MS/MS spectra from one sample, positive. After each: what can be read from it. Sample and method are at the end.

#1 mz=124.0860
data = {83.0609: (90, "C4H7N2+ (C2H3N lost)"), 97.0632: 17, 124.0858: (999, "C6H10N3+ precursor")}
Annotation?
The ion is C6H10N3+. A better scan would help confirm this. Confidence 0.98. Retention time: 9.0 min.

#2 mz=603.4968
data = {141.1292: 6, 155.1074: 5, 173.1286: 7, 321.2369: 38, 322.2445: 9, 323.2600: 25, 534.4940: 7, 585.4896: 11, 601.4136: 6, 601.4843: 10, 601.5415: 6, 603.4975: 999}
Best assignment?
Best ion formula, uncertain: C36H68NaO5+. Retention time: 9.2 min.

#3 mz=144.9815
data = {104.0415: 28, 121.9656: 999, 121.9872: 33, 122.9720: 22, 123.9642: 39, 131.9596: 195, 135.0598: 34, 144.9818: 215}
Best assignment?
Reads as inorganic or metal-containing ion. Confidence 0.80. Retention time: 9.0 min.

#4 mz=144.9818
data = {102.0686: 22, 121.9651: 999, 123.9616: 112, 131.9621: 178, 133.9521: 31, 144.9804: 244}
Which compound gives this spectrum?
Reads as inorganic or metal-containing ion. Confidence 0.80. Retention time: 8.9 min.

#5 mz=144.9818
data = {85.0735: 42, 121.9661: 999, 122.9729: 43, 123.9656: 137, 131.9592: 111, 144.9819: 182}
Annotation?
Reads as inorganic or metal-containing ion. Confidence 0.80. Retention time: 9.0 min.

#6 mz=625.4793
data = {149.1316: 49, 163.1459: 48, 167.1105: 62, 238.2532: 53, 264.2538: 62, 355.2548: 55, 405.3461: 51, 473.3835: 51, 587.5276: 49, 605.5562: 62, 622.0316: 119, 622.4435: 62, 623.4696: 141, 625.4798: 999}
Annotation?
Best ion formula, uncertain: C38H66NaO5+. This ion alone may not settle the call. Retention time: 8.8 min.

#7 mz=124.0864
data = {83.0592: (110, "C4H7N2+ (C2H3N lost)"), 84.0431: 52, 124.0868: (999, "C6H10N3+ precursor")}
Which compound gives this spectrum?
The ion is C6H10N3+. A better scan would help confirm this. Confidence 0.98. Retention time: 8.8 min.

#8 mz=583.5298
data = {81.0689: (148, "C6H9+"), 83.0842: (196, "C6H11+"), 95.0862: 114, 97.1007: (150, "C7H13+"), 109.1016: (184, "C8H13+"), 135.1163: (105, "C10H15+"), 171.1384: 113, 181.1576: (102, "C12H21O+"), 247.2404: (319, "C18H31+"), 265.2552: 999, 266.2558: 211, 283.2625: (777, "C18H35O2+"), 299.2581: (655, "C18H35O3+"), 529.4987: (232, "C36H65O2+ (3 H2O lost)")}
Identity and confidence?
Likely formula C36H70O5 ([M+H]+, ion C36H71O5+). Class: Fatty Acyls. Confidence 0.93. Retention time: 9.2 min.
Structure candidates for C36H70O5 [M+H]+, most likely first: 12-(12-hydroxyoctadecanoyloxy)octadecanoic acid, CCCCCCC(O)CCCCCCCCCCC(=O)OC(CCCCCC)CCCCCCCCCCC(=O)O, p=0.13; 12-(7-hydroxyoctadecanoyloxy)octadecanoic acid, CCCCCCCCCCCC(O)CCCCCC(=O)OC(CCCCCC)CCCCCCCCCCC(=O)O, p=0.06; not listed, p=0.81

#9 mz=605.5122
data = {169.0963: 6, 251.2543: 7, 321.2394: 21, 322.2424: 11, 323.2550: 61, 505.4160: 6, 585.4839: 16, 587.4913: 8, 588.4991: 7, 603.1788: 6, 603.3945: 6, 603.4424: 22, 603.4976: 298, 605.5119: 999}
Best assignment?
Best ion formula, uncertain: C37H70N2O2P+. A better scan would help confirm this. Retention time: 9.3 min.

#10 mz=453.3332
data = {187.0368: (999, "C9H8NaO3+"), 188.0428: 101, 189.0445: 25, 205.0465: 90, 220.1776: 16, 221.1584: 19, 265.2531: 22, 315.1554: 18, 338.0887: 16, 344.9914: 15, 419.3887: 24, 450.4112: 17, 451.2309: 24, 453.3339: (968, "C28H46NaO3+ precursor")}
Annotation?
Best ion formula, uncertain: C28H46NaO3+. Confidence 0.58. Retention time: 8.8 min.
Structure candidates for C28H46O3 [M+Na]+, most likely first: Cc1c(O)cc2c(c1C=O)OC(C)(CCCC(C)CCCC(C)CCCC(C)C)CC2, p=0.11; Cc1cc(O)c(C=O)c2c1OC(C)(CCCC(C)CCCC(C)CCCC(C)C)CC2, p=0.10; CC(=O)c1c(O)ccc2c1OC(C)(CCCC(C)CCCC(C)CCCC(C)C)CC2, p=0.06; CC(=O)c1cc2c(cc1O)OC(C)(CCCC(C)CCCC(C)CCCC(C)C)CC2, p=0.04; not listed, p=0.69

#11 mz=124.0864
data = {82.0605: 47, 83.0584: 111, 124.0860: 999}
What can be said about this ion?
The ion is C6H10N3+. A better scan would help confirm this. Retention time: 9.2 min.

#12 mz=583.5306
data = {83.0842: (200, "C6H11+"), 97.1003: (114, "C7H13+"), 107.0859: (116, "C8H11+"), 111.1160: (143, "C8H15+"), 121.1007: (145, "C9H13+"), 135.1172: (191, "C10H15+"), 137.1292: 115, 163.1486: 128, 247.2420: (352, "C18H31+"), 265.2531: (999, "C18H33O+"), 266.2578: 123, 283.2643: 828, 284.2690: 146, 299.2604: 219}
Which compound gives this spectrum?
Likely formula C36H70O5 ([M+H]+, ion C36H71O5+). Confidence 0.88. Retention time: 9.3 min.
Structure candidates for C36H70O5 [M+H]+, most likely first: 12-(12-hydroxyoctadecanoyloxy)octadecanoic acid, CCCCCCC(O)CCCCCCCCCCC(=O)OC(CCCCCC)CCCCCCCCCCC(=O)O, p=0.16; 12-(7-hydroxyoctadecanoyloxy)octadecanoic acid, CCCCCCCCCCCC(O)CCCCCC(=O)OC(CCCCCC)CCCCCCCCCCC(=O)O, p=0.05; 8-hydroxyoctadecanoyl 8-hydroxyoctadecanoate, CCCCCCCCCCC(O)CCCCCCC(=O)OC(=O)CCCCCCC(O)CCCCCCCCCC, p=0.03; not listed, p=0.76

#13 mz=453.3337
data = {153.0514: 12, 173.1533: 14, 187.0363: (987, "C9H8NaO3+"), 188.0424: 96, 197.0840: 12, 205.0199: 18, 205.0471: 70, 206.0469: 21, 232.1128: 13, 337.2503: 20, 345.2375: 12, 416.6974: 13, 434.1610: 17, 453.3320: (999, "C28H46NaO3+ precursor")}
Identity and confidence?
Best ion formula, uncertain: C28H46NaO3+. Confidence 0.58. Retention time: 8.8 min.
Structure candidates for C28H46O3 [M+Na]+, most likely first: Cc1c(O)cc2c(c1C=O)OC(C)(CCCC(C)CCCC(C)CCCC(C)C)CC2, p=0.11; Cc1cc(O)c(C=O)c2c1OC(C)(CCCC(C)CCCC(C)CCCC(C)C)CC2, p=0.10; CC(=O)c1c(O)ccc2c1OC(C)(CCCC(C)CCCC(C)CCCC(C)C)CC2, p=0.06; CC(=O)c1cc2c(cc1O)OC(C)(CCCC(C)CCCC(C)CCCC(C)C)CC2, p=0.04; not listed, p=0.69

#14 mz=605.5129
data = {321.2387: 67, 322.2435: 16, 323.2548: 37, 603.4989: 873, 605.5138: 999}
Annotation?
Best ion formula, uncertain: C37H70N2O2P+. A better scan would help confirm this. Retention time: 9.2 min.

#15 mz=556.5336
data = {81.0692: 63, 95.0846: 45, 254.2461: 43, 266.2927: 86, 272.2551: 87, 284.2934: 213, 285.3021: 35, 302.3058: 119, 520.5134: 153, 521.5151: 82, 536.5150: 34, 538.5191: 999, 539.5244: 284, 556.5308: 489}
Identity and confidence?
Precursor loses H2O to 538.5191. Small ions: 81.0692 C6H9+. No formula scored well. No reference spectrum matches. Retention time: 9.1 min.

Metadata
Sample origin: Homo sapiens
Instrument: maXis
Study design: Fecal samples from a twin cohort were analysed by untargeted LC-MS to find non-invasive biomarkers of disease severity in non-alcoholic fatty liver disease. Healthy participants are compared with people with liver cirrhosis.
Clinical group: liver cirrhosis
Method: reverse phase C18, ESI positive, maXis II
Extract: methanol-water (1:1)
Material: feces
Project: twin study
